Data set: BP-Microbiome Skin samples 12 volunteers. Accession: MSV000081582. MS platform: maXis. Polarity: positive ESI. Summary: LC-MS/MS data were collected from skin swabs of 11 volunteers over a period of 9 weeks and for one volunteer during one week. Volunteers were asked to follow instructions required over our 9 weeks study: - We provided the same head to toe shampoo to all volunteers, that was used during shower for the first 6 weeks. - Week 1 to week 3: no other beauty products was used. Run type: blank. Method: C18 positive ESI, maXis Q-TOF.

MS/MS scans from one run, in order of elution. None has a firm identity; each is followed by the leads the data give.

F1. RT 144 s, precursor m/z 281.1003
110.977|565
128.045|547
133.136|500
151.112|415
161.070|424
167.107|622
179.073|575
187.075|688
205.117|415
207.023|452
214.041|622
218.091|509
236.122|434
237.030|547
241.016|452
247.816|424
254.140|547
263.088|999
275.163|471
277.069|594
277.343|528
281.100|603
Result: Composition C12H18NaO6+; not identified further. This ion alone may not settle the call. Some main peaks are unassigned, so the spectrum may be mixed.

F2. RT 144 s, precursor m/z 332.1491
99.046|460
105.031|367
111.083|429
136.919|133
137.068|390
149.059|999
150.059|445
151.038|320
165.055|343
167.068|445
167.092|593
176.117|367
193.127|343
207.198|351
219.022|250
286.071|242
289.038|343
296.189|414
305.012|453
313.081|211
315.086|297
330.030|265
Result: Ion formula probably C18H22NO5+. This scan alone may not settle the call. Some main peaks are unassigned, so the spectrum may be mixed.

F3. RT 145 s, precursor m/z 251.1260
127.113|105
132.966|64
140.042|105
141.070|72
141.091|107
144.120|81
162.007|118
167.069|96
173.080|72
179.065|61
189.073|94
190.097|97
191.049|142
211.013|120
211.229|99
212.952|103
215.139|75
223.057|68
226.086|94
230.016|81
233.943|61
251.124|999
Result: Ion formula probably C12H20NaO4+. This scan alone may not settle the call.
